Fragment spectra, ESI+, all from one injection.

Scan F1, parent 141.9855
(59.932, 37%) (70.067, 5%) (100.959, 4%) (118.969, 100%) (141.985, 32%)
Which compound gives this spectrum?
Likely inorganic or metal-containing ion. Estimated probability 0.80. tR 835 s.

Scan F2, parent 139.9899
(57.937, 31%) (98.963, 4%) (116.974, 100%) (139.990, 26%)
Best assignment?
Likely inorganic or metal-containing ion. Estimated probability 0.80. tR 839 s.

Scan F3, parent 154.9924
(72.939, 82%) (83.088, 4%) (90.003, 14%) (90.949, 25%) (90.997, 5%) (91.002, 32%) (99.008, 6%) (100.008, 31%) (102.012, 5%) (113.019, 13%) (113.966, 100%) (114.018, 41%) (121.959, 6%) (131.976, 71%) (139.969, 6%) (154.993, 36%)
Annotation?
Likely inorganic or metal-containing ion. Estimated probability 0.80. tR 841 s.

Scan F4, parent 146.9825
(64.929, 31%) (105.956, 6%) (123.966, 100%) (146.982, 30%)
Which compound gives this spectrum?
Likely inorganic or metal-containing ion. Estimated probability 0.80. tR 849 s.

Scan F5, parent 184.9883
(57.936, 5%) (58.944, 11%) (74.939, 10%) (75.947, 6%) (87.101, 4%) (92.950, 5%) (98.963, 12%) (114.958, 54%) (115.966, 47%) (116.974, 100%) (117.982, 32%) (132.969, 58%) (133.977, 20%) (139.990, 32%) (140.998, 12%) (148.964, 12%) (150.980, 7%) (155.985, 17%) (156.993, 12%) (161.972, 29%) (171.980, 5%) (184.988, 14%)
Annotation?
Losses from the precursor: CO to 156.993, CO2 to 140.998. tR 858 s.

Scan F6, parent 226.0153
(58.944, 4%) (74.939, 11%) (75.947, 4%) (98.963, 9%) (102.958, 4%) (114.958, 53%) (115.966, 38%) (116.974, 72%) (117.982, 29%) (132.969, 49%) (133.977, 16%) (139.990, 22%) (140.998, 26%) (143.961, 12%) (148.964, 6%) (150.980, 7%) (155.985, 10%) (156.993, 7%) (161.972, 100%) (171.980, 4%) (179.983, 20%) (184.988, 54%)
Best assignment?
Likely inorganic or metal-containing ion. Estimated probability 0.80. tR 860 s.

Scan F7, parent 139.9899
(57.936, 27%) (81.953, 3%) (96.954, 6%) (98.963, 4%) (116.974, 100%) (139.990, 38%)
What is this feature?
Likely inorganic or metal-containing ion. Estimated probability 0.80. tR 864 s.

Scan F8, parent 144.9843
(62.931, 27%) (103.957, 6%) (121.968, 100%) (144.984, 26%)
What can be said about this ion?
Likely inorganic or metal-containing ion. Estimated probability 0.80. tR 868 s.

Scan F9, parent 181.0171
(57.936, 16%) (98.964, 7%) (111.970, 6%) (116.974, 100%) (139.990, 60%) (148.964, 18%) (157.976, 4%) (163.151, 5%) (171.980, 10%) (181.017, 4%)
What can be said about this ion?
Likely inorganic or metal-containing ion. Estimated probability 0.80. tR 870 s.

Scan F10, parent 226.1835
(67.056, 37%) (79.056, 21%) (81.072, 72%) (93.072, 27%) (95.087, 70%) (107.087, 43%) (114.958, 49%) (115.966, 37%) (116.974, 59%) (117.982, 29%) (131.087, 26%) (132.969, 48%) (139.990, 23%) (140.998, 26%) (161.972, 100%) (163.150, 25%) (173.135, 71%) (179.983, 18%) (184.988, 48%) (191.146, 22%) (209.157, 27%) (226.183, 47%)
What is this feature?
Losses from the precursor: NH3 to 209.157, H2O + NH3 to 191.146. tR 872 s.

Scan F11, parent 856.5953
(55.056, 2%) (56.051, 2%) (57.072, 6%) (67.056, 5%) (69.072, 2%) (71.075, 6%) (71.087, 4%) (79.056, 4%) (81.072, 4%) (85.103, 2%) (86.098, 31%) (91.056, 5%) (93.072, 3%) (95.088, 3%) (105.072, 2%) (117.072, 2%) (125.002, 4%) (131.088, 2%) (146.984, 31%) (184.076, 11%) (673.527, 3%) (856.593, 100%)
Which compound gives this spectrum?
Tentative composition C47H89KNNaO6P+. Another ion of the same compound would help confirm this. tR 877 s.

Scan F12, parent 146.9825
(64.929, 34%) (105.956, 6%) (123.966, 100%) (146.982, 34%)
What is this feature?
Likely inorganic or metal-containing ion. Estimated probability 0.80. tR 890 s.

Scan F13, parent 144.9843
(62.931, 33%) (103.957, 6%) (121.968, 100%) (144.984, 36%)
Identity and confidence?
Likely inorganic or metal-containing ion. Estimated probability 0.80. tR 892 s.

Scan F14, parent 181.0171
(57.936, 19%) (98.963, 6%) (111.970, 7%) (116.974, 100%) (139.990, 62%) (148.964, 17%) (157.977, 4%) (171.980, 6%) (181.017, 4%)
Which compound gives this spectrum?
Likely inorganic or metal-containing ion. Estimated probability 0.80. tR 897 s.

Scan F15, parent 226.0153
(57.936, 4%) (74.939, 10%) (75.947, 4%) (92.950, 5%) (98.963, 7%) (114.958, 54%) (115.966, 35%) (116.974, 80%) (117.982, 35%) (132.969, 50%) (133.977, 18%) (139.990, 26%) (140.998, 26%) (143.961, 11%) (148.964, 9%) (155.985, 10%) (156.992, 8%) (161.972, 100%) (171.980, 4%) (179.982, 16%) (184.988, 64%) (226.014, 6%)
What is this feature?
Likely inorganic or metal-containing ion. Estimated probability 0.80. tR 906 s.

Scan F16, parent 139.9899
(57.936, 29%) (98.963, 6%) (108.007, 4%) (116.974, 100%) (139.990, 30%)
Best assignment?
Likely inorganic or metal-containing ion. Estimated probability 0.80. tR 908 s.

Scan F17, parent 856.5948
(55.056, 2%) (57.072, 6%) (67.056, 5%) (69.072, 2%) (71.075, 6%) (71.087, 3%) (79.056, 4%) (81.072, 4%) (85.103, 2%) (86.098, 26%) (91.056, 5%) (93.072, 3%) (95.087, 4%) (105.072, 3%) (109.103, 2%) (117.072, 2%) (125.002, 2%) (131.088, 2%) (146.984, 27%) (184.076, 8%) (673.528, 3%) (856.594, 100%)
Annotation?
Tentative composition C47H89KNNaO6P+. Another ion of the same compound would help confirm this. tR 921 s.

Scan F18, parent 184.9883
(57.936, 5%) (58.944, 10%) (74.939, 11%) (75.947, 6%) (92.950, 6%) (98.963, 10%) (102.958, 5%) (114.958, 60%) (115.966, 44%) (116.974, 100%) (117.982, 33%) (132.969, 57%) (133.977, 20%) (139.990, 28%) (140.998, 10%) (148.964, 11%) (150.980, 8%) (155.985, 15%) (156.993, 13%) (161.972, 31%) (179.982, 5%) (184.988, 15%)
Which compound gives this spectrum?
Losses from the precursor: CO to 156.993, CO2 to 140.998. tR 930 s.

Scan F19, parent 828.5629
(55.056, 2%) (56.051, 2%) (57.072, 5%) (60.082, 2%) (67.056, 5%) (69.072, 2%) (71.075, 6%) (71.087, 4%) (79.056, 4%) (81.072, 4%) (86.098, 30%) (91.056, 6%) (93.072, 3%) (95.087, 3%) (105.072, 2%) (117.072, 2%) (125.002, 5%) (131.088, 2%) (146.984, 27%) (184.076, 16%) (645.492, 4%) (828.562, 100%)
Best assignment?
Tentative composition C45H85KNNaO6P+. Another ion of the same compound would help confirm this. tR 930 s.

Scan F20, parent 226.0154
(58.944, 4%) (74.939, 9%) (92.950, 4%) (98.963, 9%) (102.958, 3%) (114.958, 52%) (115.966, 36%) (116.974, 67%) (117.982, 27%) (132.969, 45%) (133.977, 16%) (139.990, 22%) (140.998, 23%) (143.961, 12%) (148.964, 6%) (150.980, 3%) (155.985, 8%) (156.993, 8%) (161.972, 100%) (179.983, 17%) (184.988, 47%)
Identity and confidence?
Likely inorganic or metal-containing ion. Estimated probability 0.80. tR 931 s.

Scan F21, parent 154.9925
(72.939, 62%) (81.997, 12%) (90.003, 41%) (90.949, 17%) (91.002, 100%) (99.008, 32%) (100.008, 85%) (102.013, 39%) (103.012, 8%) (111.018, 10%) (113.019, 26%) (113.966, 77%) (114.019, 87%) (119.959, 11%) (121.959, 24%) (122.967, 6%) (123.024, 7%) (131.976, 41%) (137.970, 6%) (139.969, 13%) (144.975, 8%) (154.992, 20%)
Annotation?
Likely inorganic or metal-containing ion. A better scan would help confirm this. Estimated probability 0.78. tR 934 s.

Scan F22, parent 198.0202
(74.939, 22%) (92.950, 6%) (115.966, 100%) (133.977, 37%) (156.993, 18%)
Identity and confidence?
Likely inorganic or metal-containing ion. Estimated probability 0.80. tR 934 s.

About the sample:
Sample origin: Homo sapiens
Study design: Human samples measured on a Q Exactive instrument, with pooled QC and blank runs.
Method: Q Exactive
Project: data grenoble-08-06-2020-blabla
Keywords: chu
Repository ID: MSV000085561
